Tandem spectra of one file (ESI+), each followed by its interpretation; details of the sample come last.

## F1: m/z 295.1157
• pk 77.894 6
• pk 83.086 6 C6H11+
• pk 90.977 7
• pk 109.101 9 C8H13+
• pk 123.042 19 C5H8NaO2+
• pk 123.117 7 C9H15+
• pk 150.019 7
• pk 179.069 7 C8H12NaO3+
• pk 207.101 7 C12H15O3+ loss of CH5NaO3
• pk 237.111 20 C11H18NaO4+ loss of C2H2O2
• pk 295.116 100 C13H20NaO6+ precursor
Annotation: Best ion formula, uncertain: C13H20NaO6+. (p = 0.72). Elutes at 6.3 min.
Ranked candidates for C13H20O6 [M+Na]+: 0.06 CC(C)CC1OC(=O)COC(=O)C(C(C)C)OC1=O (in silico) | 0.03 CC1OC(=O)C(C(C)C)OC(=O)C(C(C)C)OC1=O (in silico) | 0.03 CC(C)CC1OC(=O)C(C(C)C)OC(=O)COC1=O (in silico) | 0.88 other

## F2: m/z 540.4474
• pk 51.072 4
• pk 61.946 5
• pk 70.900 4
• pk 89.060 100
• pk 133.086 56
• pk 177.112 13
• pk 327.202 25 C14H31O8+
Annotation: Tentatively CCCCCCCCCCCCCCOCCOCCOCCOCCOCCOCCOCCO or a related isomer (C28H58O8, [M+NH4]+). Likely class: Organooxygen compounds. (p = 0.60). Elutes at 6.3 min.
Ranked candidates for C28H58O8 [M+NH4]+: 0.60 CCCCCCCCCCCCCCOCCOCCOCCOCCOCCOCCOCCO | 0.40 other

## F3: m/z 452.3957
• pk 57.071 2
• pk 63.083 2
• pk 89.060 100
• pk 123.141 3
• pk 132.897 3
• pk 133.086 77
• pk 134.090 3
• pk 151.097 6 C6H15O4+
• pk 177.113 7
• pk 195.123 5 C8H19O5+
• pk 239.150 59 C10H23O6+
• pk 240.153 5
• pk 289.292 3
• pk 295.117 3
Annotation: Likely CCCCCCCCCCCCCCOCCOCCOCCOCCOCCO or a close isomer (C24H50O6, [M+NH4]+). Likely class: Organooxygen compounds. (p = 0.74). Elutes at 6.3 min.
Ranked candidates for C24H50O6 [M+NH4]+: 0.74 CCCCCCCCCCCCCCOCCOCCOCCOCCOCCO | 0.26 other

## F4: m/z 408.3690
• pk 57.070 3
• pk 68.021 3
• pk 89.060 100
• pk 107.070 7 C4H11O3+
• pk 133.086 61
• pk 151.097 10 C6H15O4+
• pk 167.209 4
• pk 177.112 8
• pk 195.123 95 C8H19O5+
• pk 202.024 3
• pk 216.236 4
Annotation: Tentatively 2-[2-[2-(2-tetradecoxyethoxy)ethoxy]ethoxy]ethanol, CCCCCCCCCCCCCCOCCOCCOCCOCCO or a related isomer (C22H46O5, [M+NH4]+). Likely class: Organooxygen compounds. (p = 0.64). Elutes at 6.3 min.
Ranked candidates for C22H46O5 [M+NH4]+: 0.64 2-[2-[2-(2-tetradecoxyethoxy)ethoxy]ethoxy]ethanol, CCCCCCCCCCCCCCOCCOCCOCCOCCO | 0.36 other

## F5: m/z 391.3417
• pk 57.070 7 C4H9+
• pk 71.086 9 C5H11+
• pk 89.060 100
• pk 107.070 5 C4H11O3+
• pk 133.086 55
• pk 149.024 51
• pk 151.096 7 C6H15O4+
• pk 167.034 6
• pk 177.112 7
• pk 191.193 5
• pk 195.123 49 C8H19O5+
• pk 292.270 5
• pk 297.826 5
• pk 312.899 5
Annotation: Likely 2-[2-[2-(2-tetradecoxyethoxy)ethoxy]ethoxy]ethanol, CCCCCCCCCCCCCCOCCOCCOCCOCCO or a close isomer (C22H46O5, [M+H]+). Likely class: Organooxygen compounds. (p = 0.70). Elutes at 6.3 min.
Ranked candidates for C22H46O5 [M+H]+: 0.70 2-[2-[2-(2-tetradecoxyethoxy)ethoxy]ethoxy]ethanol, CCCCCCCCCCCCCCOCCOCCOCCOCCO | 0.30 other

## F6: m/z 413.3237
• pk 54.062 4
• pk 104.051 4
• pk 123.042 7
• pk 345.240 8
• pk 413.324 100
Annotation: Composition C22H46NaO5+; not identified further. Another ion of the same compound would help confirm this. Elutes at 6.3 min.

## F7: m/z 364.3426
• pk 64.055 7
• pk 73.029 10 C3H5O2+
• pk 81.890 7
• pk 87.115 6
• pk 89.060 82
• pk 133.086 8
• pk 151.097 100 C6H15O4+
• pk 262.277 8
Annotation: Tentatively 2-[2-(2-tetradecoxyethoxy)ethoxy]ethanol, CCCCCCCCCCCCCCOCCOCCOCCO or a related isomer (C20H42O4, [M+NH4]+). Likely class: Organooxygen compounds. (p = 0.50). Elutes at 6.3 min.
Ranked candidates for C20H42O4 [M+NH4]+: 0.50 2-[2-(2-tetradecoxyethoxy)ethoxy]ethanol, CCCCCCCCCCCCCCOCCOCCOCCO | 0.05 2-[2-(2-tetradecan-2-yloxyethoxy)ethoxy]ethanol, CCCCCCCCCCCCC(C)OCCOCCOCCO | 0.45 other

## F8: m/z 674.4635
• pk 55.045 3
• pk 56.935 3
• pk 59.906 3
• pk 63.935 3
• pk 71.049 7 C4H7O+
• pk 75.956 4
• pk 83.049 14 C5H7O+
• pk 101.059 5 C5H9O2+
• pk 107.049 18 C7H7O+ hydroxybenzyl
• pk 149.060 21 C9H9O2+
• pk 163.112 39 C11H15O+
• pk 180.061 4
• pk 219.175 15 C15H23O+
• pk 267.096 8
• pk 267.123 100 C14H19O5+
• pk 268.125 5
• pk 277.206 4
• pk 323.186 83 C18H27O5+
• pk 324.189 6
• pk 415.176 20
• pk 433.183 9
• pk 471.241 7
• pk 527.305 6
Annotation: Likely CC(C)(C)c1cc(CCC(=O)OCC(CO)(CO)COC(=O)CCc2cc(C(C)(C)C)c(O)c(C(C)(C)C)c2)cc(C(C)(C)C)c1O (C39H60O8, [M+NH4]+). Likely class: Benzene and substituted derivatives. (p = 0.75). Elutes at 6.4 min.
Ranked candidates for C39H60O8 [M+NH4]+: 0.75 CC(C)(C)c1cc(CCC(=O)OCC(CO)(CO)COC(=O)CCc2cc(C(C)(C)C)c(O)c(C(C)(C)C)c2)cc(C(C)(C)C)c1O | 0.25 other

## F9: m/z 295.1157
• pk 61.917 4
• pk 76.904 4
• pk 95.085 7 C7H11+
• pk 109.101 6 C8H13+
• pk 123.042 9 C5H8NaO2+
• pk 123.080 6 C8H11O+
• pk 207.100 12 C10H16NaO3+ loss of C3H4O3
• pk 218.009 5
• pk 237.111 11 C13H17O4+ loss of H3NaO2
• pk 270.940 5
• pk 295.115 100 C13H20NaO6+ precursor
Annotation: Best ion formula, uncertain: C13H20NaO6+. (p = 0.85). Elutes at 6.6 min.

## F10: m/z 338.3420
• pk 55.055 23 C4H7+
• pk 57.070 51 C4H9+
• pk 67.055 17 C5H7+
• pk 69.070 63 C5H9+
• pk 71.086 32 C5H11+
• pk 81.070 48 C6H9+
• pk 83.086 69 C6H11+
• pk 85.101 23 C6H13+
• pk 93.070 17 C7H9+
• pk 95.086 45 C7H11+
• pk 97.101 71 C7H13+
• pk 100.076 25 C5H10NO+
• pk 107.085 18 C8H11+
• pk 109.101 34 C8H13+
• pk 111.081 17 C7H11O+
• pk 111.117 31 C8H15+
• pk 114.091 24 C6H12NO+
• pk 121.101 33 C9H13+
• pk 123.117 16 C9H15+
• pk 125.096 15 C8H13O+
• pk 128.107 14 C7H14NO+
• pk 135.117 35 C10H15+
• pk 149.133 32 C11H17+
• pk 163.148 16 C12H19+
• pk 303.306 34 C22H39+ loss of H2O + NH3
• pk 314.369 16
• pk 321.315 40 C22H41O+ loss of NH3
• pk 338.342 100 C22H44NO+ precursor
Annotation: C22H44NO+; most likely C22H43NO as [M+H]+. No structure assigned. Likely class: Fatty Acyls. (p = 0.95). Elutes at 7.1 min.

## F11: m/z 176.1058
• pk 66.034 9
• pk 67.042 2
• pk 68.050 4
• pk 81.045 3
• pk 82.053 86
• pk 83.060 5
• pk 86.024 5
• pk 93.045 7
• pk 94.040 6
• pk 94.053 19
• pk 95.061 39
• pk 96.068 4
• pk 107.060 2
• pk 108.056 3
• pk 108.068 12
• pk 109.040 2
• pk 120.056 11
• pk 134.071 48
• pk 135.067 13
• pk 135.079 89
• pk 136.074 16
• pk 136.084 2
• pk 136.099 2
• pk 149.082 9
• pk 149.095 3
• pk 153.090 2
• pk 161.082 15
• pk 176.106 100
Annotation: Fragments with one fitting formula: 161.082 C8H9N4+, 149.082 C7H9N4+, 135.067 C6H7N4+, 134.071 C7H8N3+, 120.056 C6H6N3+, 66.034 C4H4N+. Elutes at 10.0 min.

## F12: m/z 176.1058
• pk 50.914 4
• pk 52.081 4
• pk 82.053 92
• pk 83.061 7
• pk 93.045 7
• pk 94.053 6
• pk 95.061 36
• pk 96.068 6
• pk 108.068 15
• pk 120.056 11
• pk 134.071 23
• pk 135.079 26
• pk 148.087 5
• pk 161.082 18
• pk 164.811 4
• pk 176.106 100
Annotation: Fragments with one fitting formula: 161.082 C8H9N4+, 148.087 C8H10N3+, 120.056 C6H6N3+. Elutes at 10.5 min.

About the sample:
Species: Homo sapiens
MS platform: Q Exactive
Material: plasma
Clinical group: osteoarthritis
Study: 05122022 Osteoarthritis plasma
Keywords: plasma, arthritis
